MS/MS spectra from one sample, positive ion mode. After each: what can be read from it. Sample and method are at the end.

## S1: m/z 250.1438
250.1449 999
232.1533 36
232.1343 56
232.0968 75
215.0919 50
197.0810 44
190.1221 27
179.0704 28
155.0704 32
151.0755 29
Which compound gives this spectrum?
Losses from the precursor: H2O to 232.1343, C2H4O2 to 190.1221. The ion is C14H20NO3+. RT 2.2 min.

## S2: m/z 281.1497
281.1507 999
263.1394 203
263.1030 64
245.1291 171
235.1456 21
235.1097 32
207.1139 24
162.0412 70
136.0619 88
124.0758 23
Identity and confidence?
Losses from the precursor: H2O to 263.1394, 2 H2O to 245.1291, CH2O2 to 235.1456. Ion formula probably C14H21N2O4+. RT 2.2 min.

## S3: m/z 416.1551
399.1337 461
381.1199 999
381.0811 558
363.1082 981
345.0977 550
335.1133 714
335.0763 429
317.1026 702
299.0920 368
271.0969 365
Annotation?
Fragment formulas: 363.1082 C18H19O8+, 335.1133 C17H19O7+. Ion C18H26NO10+, likely [M+NH4]+ of C18H22O10; structure open. RT 2.3 min.

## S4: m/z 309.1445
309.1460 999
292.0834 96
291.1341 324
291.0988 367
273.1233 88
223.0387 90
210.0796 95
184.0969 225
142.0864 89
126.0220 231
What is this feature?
Losses from the precursor: H2O to 291.1341, 2 H2O to 273.1233. Assigned ions: 291.1341 C15H19N2O4+, 273.1233 C15H17N2O3+, 184.0969 C9H14NO3+, 142.0864 C7H12NO2+. The ion is C15H21N2O5+. RT 2.3 min.

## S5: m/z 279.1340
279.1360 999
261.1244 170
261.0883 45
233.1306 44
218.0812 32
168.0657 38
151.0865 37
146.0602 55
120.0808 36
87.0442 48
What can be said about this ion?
Losses from the precursor: H2O to 261.1244. Small ions: 168.0657 C8H10NO3+, 151.0865 C8H11N2O+, 120.0808 C8H10N+, 87.0442 C4H7O2+. Candidate ion formulas, none certain: C14H19N2O4+ 0.86. If right, neutral C14H18N2O4, [M+H]+. RT 2.3 min.

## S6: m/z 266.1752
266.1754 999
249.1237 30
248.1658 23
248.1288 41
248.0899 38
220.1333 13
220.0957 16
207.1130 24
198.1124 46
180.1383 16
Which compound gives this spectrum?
Losses from the precursor: H2O to 248.1658, C2H6O to 220.1333, C5H8 to 198.1124. Ion formula probably C15H24NO3+. RT 2.3 min.

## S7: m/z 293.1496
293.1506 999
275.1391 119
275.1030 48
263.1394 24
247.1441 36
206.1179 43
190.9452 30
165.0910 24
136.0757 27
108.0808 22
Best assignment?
Losses from the precursor: H2O to 275.1391, CH2O to 263.1394, CH2O2 to 247.1441. Fragment formulas: 275.1391 C15H19N2O3+, 247.1441 C14H19N2O2+, 206.1179 C12H16NO2+. Ion formula probably C15H21N2O4+. RT 2.3 min.

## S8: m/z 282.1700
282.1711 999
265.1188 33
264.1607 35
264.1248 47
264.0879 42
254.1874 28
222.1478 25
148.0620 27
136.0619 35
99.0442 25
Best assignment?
Losses from the precursor: H2O to 264.1607. Ion formula probably C15H24NO4+. This scan alone may not settle the call. RT 2.3 min.

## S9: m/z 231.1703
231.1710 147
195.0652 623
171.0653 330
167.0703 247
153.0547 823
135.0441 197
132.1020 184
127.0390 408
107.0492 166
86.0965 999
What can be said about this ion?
Fragments: 132.1020 C6H14NO2+, 127.0390 C6H7O3+, 107.0492 C7H7O+, 86.0965 C5H12N+. Ion formula probably C11H23N2O3+. Some main peaks are unassigned, so the spectrum may be mixed. RT 2.4 min.

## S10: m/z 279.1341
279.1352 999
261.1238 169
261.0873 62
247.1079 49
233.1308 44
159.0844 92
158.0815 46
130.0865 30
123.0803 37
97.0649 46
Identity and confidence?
Losses from the precursor: H2O to 261.1238, CH4O to 247.1079. Fragment formulas: 261.1238 C14H17N2O3+, 247.1079 C13H15N2O3+, 158.0815 C7H12NO3+, 97.0649 C6H9O+. Ion formula probably C14H19N2O4+. RT 2.4 min.
Chance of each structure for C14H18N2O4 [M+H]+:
  C=CCC1(C(C)C#CC(C)O)C(=O)NC(=O)N(C)C1=O (10%)
  none of these (90%)

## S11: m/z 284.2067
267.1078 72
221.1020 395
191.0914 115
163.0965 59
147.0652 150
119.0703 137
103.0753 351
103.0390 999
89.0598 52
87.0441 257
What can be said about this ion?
Main product ions: 103.0753 C5H11O2+, 103.0390 C4H7O3+. Ion formula probably C12H30NO6+. RT 2.5 min.

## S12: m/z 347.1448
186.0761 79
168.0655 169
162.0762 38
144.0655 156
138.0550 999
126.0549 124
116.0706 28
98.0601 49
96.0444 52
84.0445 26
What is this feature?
Losses from the precursor: C8H13NO5 to 144.0655. [M+H-H2O]+ of C14H24N2O9; best candidate, uncertain: (NAM)-A, CC(=O)NC1C(O)OC(CO)C(O)C1OC(C)C(=O)NC(C)C(=O)O. RT 2.5 min.
Chance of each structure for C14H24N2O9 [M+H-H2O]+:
  (NAM)-A, CC(=O)NC1C(O)OC(CO)C(O)C1OC(C)C(=O)NC(C)C(=O)O (51%)
  none of these (49%)

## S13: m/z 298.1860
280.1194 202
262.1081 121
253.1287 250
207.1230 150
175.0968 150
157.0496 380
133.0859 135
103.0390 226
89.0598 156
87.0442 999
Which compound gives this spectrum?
Losses from the precursor: C2H7N to 253.1287, C3H9NO2 to 207.1230. Ion formula probably C12H28NO7+. RT 2.6 min.

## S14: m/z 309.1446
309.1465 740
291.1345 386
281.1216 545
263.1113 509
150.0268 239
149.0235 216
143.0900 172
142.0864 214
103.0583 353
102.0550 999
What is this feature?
Losses from the precursor: H2O to 291.1345. Ion C15H21N2O5+, likely [M+H]+ of C15H20N2O5; structure open. RT 2.6 min.

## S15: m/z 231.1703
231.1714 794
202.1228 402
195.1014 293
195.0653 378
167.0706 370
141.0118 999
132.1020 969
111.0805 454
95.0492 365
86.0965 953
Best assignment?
Ion C11H23N2O3+, likely [M+H]+ of C11H22N2O3; structure open. This scan alone may not settle the call. RT 2.7 min.

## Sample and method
Source given for the study: environmental samples
Mass spectrometer: Q Exactive
Study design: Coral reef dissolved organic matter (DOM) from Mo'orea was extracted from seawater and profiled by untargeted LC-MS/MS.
Setting: coral reef, Mo'orea
Method: Q Exactive LC-MS/MS, PPL extract
Material: seawater DOM (PPL extract)
Study: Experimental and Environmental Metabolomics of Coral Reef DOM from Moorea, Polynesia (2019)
